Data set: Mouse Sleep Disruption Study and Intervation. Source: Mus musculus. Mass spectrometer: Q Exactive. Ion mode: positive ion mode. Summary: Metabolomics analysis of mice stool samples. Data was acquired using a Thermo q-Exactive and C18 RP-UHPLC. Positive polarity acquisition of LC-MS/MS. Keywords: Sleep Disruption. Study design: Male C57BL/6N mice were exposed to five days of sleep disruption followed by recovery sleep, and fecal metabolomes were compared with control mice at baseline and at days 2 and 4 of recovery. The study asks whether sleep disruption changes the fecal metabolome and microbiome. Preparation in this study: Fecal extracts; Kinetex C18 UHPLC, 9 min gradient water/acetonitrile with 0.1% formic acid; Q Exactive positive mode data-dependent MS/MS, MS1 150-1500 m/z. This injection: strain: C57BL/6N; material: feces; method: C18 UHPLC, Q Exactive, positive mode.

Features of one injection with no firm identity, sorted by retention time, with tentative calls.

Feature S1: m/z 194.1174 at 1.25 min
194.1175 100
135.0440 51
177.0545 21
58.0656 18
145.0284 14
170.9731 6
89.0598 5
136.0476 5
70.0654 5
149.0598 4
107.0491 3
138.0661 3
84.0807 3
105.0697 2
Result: Tentative composition C11H16NO2+. Estimated probability 0.79.
Chance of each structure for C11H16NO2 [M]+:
(4-carboxyphenyl)methyl-trimethylazanium, C[N+](C)(C)Cc1ccc(C(=O)O)cc1 16%
not listed 84%
Peak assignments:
194.1175 precursor
149.0598 C9H9O2+ (loss of C2H7N)
135.0440 C8H7O2+ (loss of C3H9N)
107.0491 C7H7O+ (loss of C4H9NO)
105.0697 C8H9+ (loss of C3H7NO2)
84.0807 C5H10N+
70.0654 C4H8N+
58.0656 C3H8N+

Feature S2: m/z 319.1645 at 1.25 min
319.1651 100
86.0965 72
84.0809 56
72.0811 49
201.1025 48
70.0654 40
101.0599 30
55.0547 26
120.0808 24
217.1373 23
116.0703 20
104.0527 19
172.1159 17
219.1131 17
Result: Tentative composition C17H23N2O4+. Estimated probability 0.74.
Peak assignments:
319.1651 precursor
219.1131 C12H15N2O2+
201.1025 C12H13N2O+
116.0703 C5H10NO2+
101.0599 C5H9O2+
86.0965 C5H12N+
84.0809 C5H10N+
72.0811 C4H10N+
70.0654 C4H8N+
55.0547 C4H7+

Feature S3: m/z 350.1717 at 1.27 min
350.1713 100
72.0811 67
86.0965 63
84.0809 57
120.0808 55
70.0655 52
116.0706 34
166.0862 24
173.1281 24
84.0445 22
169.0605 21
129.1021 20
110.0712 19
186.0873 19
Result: Ion C14H28N3O5S+, likely [M+H]+ of C14H27N3O5S; structure open. Estimated probability 0.76.
Chance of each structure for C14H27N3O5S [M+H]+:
Val-Thr-Met, CSCCC(NC(=O)C(NC(=O)C(N)C(C)C)C(C)O)C(=O)O 17%
not listed 83%
Peak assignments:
350.1713 precursor
186.0873 C7H12N3O3+
173.1281 C8H17N2O2+
169.0605 C7H9N2O3+
166.0862 C9H12NO2+
116.0706 C5H10NO2+
110.0712 C5H8N3+
86.0965 C5H12N+
84.0809 C5H10N+
84.0445 C4H6NO+
72.0811 C4H10N+
70.0655 C4H8N+

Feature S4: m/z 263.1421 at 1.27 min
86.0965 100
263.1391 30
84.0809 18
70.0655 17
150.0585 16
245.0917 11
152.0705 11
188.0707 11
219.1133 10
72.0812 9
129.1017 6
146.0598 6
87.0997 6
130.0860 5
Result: [M+H]+ of C11H22N2O3S; probably Leu-met, CSCCC(NC(=O)C(N)CC(C)C)C(=O)O or a near isomer. Class: Carboxylic acids and derivatives. Estimated probability 0.72.
Chance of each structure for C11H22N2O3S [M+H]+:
Leu-met, CSCCC(NC(=O)C(N)CC(C)C)C(=O)O 27%
H-Ile-Met-OH, CCC(C)C(N)C(=O)NC(CCSC)C(=O)O 6%
not listed 67%
Peak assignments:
263.1391 precursor
152.0705 C8H10NO2+
150.0585 C5H12NO2S+
130.0860 C6H12NO2+
86.0965 C5H12N+
84.0809 C5H10N+
72.0812 C4H10N+
70.0655 C4H8N+

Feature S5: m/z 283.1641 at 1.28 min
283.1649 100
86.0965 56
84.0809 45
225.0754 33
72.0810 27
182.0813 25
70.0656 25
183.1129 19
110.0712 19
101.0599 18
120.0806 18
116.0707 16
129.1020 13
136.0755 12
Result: Tentative composition C14H23N2O4+. Another ion of the same compound would help confirm this. Estimated probability 0.69.
Peak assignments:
283.1649 precursor
183.1129 C9H15N2O2+
182.0813 C9H12NO3+
136.0755 C8H10NO+
116.0707 C5H10NO2+
101.0599 C5H9O2+
86.0965 C5H12N+
84.0809 C5H10N+
72.0810 C4H10N+
70.0656 C4H8N+

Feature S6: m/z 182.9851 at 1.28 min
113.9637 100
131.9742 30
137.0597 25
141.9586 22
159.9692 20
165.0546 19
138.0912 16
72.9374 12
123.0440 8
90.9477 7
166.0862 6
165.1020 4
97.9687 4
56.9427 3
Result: Likely inorganic or metal-containing ion. Estimated probability 0.80.

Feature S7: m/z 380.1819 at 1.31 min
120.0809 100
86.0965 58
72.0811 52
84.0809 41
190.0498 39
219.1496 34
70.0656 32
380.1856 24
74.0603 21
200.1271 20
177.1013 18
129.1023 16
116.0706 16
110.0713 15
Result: Ion C18H26N3O6+, likely [M+H]+ of C18H25N3O6; structure open. Estimated probability 0.82.
Chance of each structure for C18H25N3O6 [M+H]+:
Val-Phe-Asp, CC(C)C(N)C(=O)NC(Cc1ccccc1)C(=O)NC(CC(=O)O)C(=O)O 10%
not listed 90%
Peak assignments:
380.1856 precursor
219.1496 C13H19N2O+
200.1271 C10H18NO3+
190.0498 C10H8NO3+
177.1013 C10H13N2O+
116.0706 C5H10NO2+
110.0713 C5H8N3+
86.0965 C5H12N+
84.0809 C5H10N+
74.0603 C3H8NO+
72.0811 C4H10N+
70.0656 C4H8N+

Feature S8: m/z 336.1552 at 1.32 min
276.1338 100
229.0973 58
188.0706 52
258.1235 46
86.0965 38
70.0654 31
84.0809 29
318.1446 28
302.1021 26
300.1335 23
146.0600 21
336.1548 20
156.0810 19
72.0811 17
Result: Tentative composition C13H26N3O5S+. A better scan would help confirm this.

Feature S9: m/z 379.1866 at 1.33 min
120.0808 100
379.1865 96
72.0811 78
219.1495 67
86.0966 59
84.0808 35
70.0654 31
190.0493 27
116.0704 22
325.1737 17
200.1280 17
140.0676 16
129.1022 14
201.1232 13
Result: Low-mass fragments fit 116.0704 C5H10NO2+, 86.0966 C5H12N+, 84.0808 C5H10N+, 72.0811 C4H10N+, 70.0654 C4H8N+. Candidate ion formulas, none certain: C19H27N2O6+ (score 0.23, explains 93%).

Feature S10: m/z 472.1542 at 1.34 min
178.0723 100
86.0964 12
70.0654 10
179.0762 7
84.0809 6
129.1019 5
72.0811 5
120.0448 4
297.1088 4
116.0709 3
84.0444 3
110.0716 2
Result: Tentative composition C20H22N7O7+. A better scan would help confirm this. Estimated probability 0.66.
Chance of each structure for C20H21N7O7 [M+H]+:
10-Formyldihydrofolate, Nc1nc2c(c(=O)[nH]1)N=C(CN(C=O)c1ccc(C(=O)NC(CCC(=O)O)C(=O)O)cc1)CN2 41%
Nc1nc2c(c(=O)[nH]1)N=C(CNc1ccc(C(=O)NC(CCC(=O)OC=O)C(=O)O)cc1)CN2 5%
Nc1nc2c(c(=O)[nH]1)N(C=O)C(CNc1ccc(C(=O)NC(CCC(=O)O)C(=O)O)cc1)C=N2 3%
Nc1nc2c(c(=O)[nH]1)N=C(CNc1ccc(C(=O)N(C=O)C(CCC(=O)O)C(=O)O)cc1)CN2 3%
not listed 48%
Peak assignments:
120.0448 C7H6NO+
86.0964 C5H12N+
84.0809 C5H10N+
72.0811 C4H10N+
70.0654 C4H8N+

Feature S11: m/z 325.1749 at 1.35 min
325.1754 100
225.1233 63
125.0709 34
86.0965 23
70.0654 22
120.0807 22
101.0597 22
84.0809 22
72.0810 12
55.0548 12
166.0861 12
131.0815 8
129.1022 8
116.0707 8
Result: Tentative composition C16H25N2O5+. This spectrum alone may not be enough to confirm it. Estimated probability 0.71.
Peak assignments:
325.1754 precursor
225.1233 C11H17N2O3+
166.0861 C9H12NO2+
131.0815 C5H11N2O2+
125.0709 C6H9N2O+
116.0707 C5H10NO2+
101.0597 C5H9O2+
86.0965 C5H12N+
84.0809 C5H10N+
72.0810 C4H10N+
70.0654 C4H8N+
55.0548 C4H7+

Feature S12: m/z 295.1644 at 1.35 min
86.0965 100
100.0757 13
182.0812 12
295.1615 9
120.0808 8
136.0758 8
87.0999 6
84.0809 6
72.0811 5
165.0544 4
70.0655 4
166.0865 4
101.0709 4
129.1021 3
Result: [M+H]+ of C15H22N2O4; probably H-Leu-Tyr-OH, CC(C)CC(N)C(=O)NC(Cc1ccc(O)cc1)C(=O)O or a near isomer. Class: Carboxylic acids and derivatives. Estimated probability 0.83.
Chance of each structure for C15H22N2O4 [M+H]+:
Ile-Tyr, CCC(C)C(N)C(=O)NC(Cc1ccc(O)cc1)C(=O)O 27%
H-Leu-Tyr-OH, CC(C)CC(N)C(=O)NC(Cc1ccc(O)cc1)C(=O)O 11%
not listed 62%
Peak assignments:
182.0812 C9H12NO3+
165.0544 C9H9O3+
136.0758 C8H10NO+
100.0757 C5H10NO+
86.0965 C5H12N+
84.0809 C5H10N+
72.0811 C4H10N+
70.0655 C4H8N+

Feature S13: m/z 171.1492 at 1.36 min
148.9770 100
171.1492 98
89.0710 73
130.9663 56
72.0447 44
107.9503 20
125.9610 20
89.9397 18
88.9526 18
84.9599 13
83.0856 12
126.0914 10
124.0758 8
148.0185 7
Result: Tentative composition C9H19N2O+. Some main peaks are unassigned, so the spectrum may be mixed.

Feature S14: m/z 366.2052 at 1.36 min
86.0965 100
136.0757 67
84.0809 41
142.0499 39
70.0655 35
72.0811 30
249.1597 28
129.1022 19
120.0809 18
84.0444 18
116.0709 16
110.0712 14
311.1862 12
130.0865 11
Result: Low-mass fragments fit 142.0499 C6H8NO3+, 116.0709 C5H10NO2+, 86.0965 C5H12N+, 84.0809 C5H10N+, 84.0444 C4H6NO+, 72.0811 C4H10N+, 70.0655 C4H8N+. Candidate ion formulas, none certain: C15H32N3O5S+ (score 0.11, explains 94%).

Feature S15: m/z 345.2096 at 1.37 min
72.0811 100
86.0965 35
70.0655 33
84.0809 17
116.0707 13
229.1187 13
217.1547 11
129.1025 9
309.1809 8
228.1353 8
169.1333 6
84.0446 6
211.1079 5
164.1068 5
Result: Low-mass fragments fit 116.0707 C5H10NO2+, 86.0965 C5H12N+, 84.0809 C5H10N+, 84.0446 C4H6NO+, 72.0811 C4H10N+, 70.0655 C4H8N+.
